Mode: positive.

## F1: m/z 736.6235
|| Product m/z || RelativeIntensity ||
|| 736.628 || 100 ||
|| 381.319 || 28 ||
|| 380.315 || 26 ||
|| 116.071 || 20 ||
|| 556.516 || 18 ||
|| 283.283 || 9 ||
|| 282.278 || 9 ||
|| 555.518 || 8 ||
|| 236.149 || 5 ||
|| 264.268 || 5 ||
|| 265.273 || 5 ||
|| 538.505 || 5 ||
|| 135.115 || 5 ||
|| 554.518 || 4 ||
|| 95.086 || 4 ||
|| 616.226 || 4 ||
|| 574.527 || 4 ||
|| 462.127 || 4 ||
Low-mass fragments fit 116.071 C5H10NO2+, 95.086 C7H11+. tR 9.3 min.

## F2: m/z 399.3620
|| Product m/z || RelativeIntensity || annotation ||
|| 97.065 || 100 || C6H9O+ ||
|| 109.065 || 97 || C7H9O+ ||
|| 399.362 || 90 || precursor ||
|| 381.352 || 11 || C28H45+ (H2O lost) ||
|| 95.085 || 9 || C7H11+ ||
|| 123.081 || 9 || C8H11O+ ||
|| 81.070 || 9 || C6H9+ ||
|| 83.049 || 7 || C5H7O+ ||
|| 109.101 || 6 || C8H13+ ||
|| 83.085 || 6 || C6H11+ ||
|| 159.116 || 5 || C12H15+ ||
|| 79.054 || 4 || C6H7+ ||
|| 135.118 || 4 ||  ||
|| 121.101 || 4 || C9H13+ ||
|| 163.111 || 4 ||  ||
|| 161.131 || 4 ||  ||
|| 147.118 || 4 ||  ||
|| 212.759 || 3 ||  ||
Tentatively campest-4-en-3-one, CC(C)C(C)CCC(C)C1CCC2C3CCC4=CC(=O)CCC4(C)C3CCC12C (C28H46O, [M+H]+). Class: Steroids and steroid derivatives. tR 11.0 min.
Structure candidates for C28H46O [M+H]+, most likely first: campest-4-en-3-one, CC(C)C(C)CCC(C)C1CCC2C3CCC4=CC(=O)CCC4(C)C3CCC12C (69%); CCC(C)CCCC(C)C1CCC2C3CCC4=CC(=O)CCC4(C)C3CCC12C (3%); other (28%)

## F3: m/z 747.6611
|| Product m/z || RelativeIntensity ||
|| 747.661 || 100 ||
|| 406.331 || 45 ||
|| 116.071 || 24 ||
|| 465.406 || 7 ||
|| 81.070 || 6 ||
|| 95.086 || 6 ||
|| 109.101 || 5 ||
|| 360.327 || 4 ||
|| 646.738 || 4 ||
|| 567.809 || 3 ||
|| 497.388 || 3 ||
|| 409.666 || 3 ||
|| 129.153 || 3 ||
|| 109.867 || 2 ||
Tentative formulas, best first: C46H87N2O5+ (score 0.53, explains 69%). If C46H87N2O5+: main product ions: 465.406 C28H53N2O3+, 406.331 C25H44NO3+, 360.327 C24H42NO+, 116.071 C5H10NO2+, 109.101 C8H13+, 95.086 C7H11+, 81.070 C6H9+. tR 13.7 min.

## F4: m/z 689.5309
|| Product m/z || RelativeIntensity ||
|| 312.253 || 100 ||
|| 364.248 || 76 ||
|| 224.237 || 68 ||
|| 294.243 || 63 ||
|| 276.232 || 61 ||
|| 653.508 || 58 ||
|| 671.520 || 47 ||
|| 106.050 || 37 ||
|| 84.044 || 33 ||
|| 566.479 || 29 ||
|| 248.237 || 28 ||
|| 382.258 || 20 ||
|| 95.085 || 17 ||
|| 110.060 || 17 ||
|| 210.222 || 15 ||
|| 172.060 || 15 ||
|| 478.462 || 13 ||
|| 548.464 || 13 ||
Ion formula C40H74NaO7+; adduct and structure open. Another ion of the same compound would help confirm this. Some main peaks are unassigned, so the spectrum may be mixed. tR 8.3 min.

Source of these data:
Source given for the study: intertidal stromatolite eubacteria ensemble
Mass spectrometer: Q Exactive
Preparation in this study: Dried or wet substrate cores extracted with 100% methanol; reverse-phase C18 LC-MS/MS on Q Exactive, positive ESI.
Material: stromatolite substrate core
Setting: Middle of pool
Core depth: middle
Time: day 2
Extract: methanol (100%)
Method: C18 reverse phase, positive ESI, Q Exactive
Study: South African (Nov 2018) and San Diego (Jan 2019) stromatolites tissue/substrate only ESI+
